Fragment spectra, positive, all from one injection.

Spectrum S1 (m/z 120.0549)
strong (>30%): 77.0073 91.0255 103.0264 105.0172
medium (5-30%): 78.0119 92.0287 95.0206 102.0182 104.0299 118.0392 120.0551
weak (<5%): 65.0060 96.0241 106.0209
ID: Fragments with one fitting formula: 118.0392 C6H4N3+. No confident formula. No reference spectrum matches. tR 30 s.

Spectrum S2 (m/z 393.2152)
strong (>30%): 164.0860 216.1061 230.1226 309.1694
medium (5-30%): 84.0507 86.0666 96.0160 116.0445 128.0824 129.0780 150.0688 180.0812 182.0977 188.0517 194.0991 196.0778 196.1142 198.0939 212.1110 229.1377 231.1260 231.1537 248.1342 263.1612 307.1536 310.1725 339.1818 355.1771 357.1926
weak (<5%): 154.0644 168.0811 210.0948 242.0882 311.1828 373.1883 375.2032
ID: Precursor loses 2 H2O to 357.1926, 3 H2O to 339.1818. No confident formula. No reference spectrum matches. tR 47 s.

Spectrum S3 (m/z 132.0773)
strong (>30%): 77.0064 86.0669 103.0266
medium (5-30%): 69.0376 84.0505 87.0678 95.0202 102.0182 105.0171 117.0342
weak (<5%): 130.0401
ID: C4H10N3O2+; most likely C4H9N3O2 as [M+H]+. No structure assigned. Much of the strong signal is not assigned to this ion. tR 27 s.

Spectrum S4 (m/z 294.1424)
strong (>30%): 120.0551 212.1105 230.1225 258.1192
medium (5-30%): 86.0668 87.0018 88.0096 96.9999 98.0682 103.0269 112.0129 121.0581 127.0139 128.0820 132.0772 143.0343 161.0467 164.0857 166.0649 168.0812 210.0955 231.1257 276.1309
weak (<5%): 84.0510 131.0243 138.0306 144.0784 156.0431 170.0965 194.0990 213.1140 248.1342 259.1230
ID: Precursor loses H2O to 276.1309. Fragments with one fitting formula: 120.0551 C6H6N3+. No confident formula. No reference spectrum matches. tR 27 s.

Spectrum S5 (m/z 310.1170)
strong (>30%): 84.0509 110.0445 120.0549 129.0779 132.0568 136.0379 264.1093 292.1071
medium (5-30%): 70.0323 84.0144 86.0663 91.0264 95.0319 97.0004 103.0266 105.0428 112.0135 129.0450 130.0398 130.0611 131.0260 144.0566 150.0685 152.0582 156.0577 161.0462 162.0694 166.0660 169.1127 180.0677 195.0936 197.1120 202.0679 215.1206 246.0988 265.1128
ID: Fragments with one fitting formula: 166.0660 C12H8N+, 130.0398 C7H4N3+, 129.0450 C8H5N2+, 120.0549 C6H6N3+. No confident formula. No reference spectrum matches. tR 38 s.

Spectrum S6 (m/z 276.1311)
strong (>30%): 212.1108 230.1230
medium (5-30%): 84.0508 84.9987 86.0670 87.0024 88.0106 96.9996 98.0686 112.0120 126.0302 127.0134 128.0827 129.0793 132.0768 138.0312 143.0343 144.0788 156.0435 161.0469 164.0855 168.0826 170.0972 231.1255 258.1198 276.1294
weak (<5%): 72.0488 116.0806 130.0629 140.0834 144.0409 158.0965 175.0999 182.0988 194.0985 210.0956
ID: Precursor loses H2O to 258.1198. No confident formula. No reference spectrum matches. tR 24 s.

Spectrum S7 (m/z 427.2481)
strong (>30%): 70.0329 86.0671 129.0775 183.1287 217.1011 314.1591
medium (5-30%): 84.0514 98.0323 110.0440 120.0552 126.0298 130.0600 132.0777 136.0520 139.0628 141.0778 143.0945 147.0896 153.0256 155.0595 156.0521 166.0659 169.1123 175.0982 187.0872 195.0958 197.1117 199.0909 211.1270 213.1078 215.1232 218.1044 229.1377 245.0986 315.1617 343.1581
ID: Fragments with one fitting formula: 166.0659 C12H8N+, 120.0552 C6H6N3+. No confident formula. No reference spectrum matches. tR 89 s.

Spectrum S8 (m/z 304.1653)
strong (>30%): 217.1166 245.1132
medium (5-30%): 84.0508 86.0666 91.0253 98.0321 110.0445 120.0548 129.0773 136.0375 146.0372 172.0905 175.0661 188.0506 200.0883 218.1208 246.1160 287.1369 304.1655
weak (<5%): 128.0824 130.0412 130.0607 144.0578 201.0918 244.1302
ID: Reads as magnesium adduct ion (MgC14H29O3Cl+). (p = 0.91). tR 49 s.

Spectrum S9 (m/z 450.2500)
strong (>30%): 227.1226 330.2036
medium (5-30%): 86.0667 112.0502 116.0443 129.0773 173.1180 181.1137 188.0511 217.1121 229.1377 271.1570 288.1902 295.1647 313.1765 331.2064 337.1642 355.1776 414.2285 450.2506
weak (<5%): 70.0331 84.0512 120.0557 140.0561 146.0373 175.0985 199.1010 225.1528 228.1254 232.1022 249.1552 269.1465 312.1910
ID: Fragments with one fitting formula: 173.1180 C9H17O3+, 112.0502 C4H6N3O+. No confident formula. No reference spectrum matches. tR 45 s.

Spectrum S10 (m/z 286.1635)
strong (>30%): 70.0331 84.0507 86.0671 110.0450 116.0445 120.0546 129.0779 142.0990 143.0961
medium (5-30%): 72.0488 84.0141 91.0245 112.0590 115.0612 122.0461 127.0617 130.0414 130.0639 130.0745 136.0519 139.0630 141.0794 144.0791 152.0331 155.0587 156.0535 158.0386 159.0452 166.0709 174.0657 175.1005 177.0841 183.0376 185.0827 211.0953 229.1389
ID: No confident formula. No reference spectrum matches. tR 86 s.

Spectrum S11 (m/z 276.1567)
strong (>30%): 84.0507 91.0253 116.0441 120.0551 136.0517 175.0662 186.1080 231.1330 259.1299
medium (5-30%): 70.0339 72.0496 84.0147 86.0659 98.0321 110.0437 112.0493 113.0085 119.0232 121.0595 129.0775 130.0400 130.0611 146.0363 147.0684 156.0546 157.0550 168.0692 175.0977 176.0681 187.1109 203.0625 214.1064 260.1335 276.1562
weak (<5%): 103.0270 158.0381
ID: Precursor loses NH3 to 259.1299. No confident formula. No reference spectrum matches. tR 39 s.

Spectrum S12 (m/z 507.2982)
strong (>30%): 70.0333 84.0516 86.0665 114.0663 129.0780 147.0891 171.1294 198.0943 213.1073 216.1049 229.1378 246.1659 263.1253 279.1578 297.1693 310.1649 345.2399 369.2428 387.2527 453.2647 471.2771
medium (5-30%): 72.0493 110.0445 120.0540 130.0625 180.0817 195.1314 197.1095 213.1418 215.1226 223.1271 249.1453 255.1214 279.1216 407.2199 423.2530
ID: Precursor loses 2 H2O to 471.2771, 3 H2O to 453.2647. No confident formula. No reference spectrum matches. tR 73 s.

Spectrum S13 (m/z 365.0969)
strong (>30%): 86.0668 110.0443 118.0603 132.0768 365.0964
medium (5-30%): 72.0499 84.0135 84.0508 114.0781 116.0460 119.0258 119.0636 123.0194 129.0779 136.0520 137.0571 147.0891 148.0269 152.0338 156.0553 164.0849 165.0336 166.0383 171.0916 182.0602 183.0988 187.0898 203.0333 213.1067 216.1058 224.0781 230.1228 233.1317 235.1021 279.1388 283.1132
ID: Precursor loses C2H8NO4P to 224.0781. Fragments with one fitting formula: 171.0916 C11H11N2+, 156.0553 C9H6N3+. No confident formula. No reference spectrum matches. tR 21 s.

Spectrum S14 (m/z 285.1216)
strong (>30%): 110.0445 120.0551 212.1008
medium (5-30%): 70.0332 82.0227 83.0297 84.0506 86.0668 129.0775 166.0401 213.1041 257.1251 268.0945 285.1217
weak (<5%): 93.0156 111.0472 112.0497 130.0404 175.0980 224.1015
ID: Precursor loses CO to 257.1251. Fragments with one fitting formula: 120.0551 C6H6N3+. No confident formula. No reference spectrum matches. tR 46 s.

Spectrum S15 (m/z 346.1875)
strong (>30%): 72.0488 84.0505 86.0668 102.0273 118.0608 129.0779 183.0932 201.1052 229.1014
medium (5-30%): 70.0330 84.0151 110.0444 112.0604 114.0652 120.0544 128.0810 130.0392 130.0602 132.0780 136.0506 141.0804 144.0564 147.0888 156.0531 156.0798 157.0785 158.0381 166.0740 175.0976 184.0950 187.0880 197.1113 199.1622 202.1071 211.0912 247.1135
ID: Fragments with one fitting formula: 130.0392 C7H4N3+, 128.0810 C5H10N3O+. No confident formula. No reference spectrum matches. tR 82 s.

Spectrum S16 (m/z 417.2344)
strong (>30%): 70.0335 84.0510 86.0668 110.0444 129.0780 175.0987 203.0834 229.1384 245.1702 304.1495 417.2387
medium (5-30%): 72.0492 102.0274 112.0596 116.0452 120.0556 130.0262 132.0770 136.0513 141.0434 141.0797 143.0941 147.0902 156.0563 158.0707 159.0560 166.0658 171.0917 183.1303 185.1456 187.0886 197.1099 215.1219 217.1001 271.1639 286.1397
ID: Fragments with one fitting formula: 171.0917 C11H11N2+, 158.0707 C9H8N3+, 120.0556 C6H6N3+. No confident formula. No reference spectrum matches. tR 86 s.

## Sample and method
MS platform: impact HD
Run type: medium control
Method: C18 reversed phase, positive ESI, Q-TOF (impact HD)
Medium: ISP2 agar
Extract: 50% methanol in water
Project: Amycolatopsis sp AA4 - small dataset
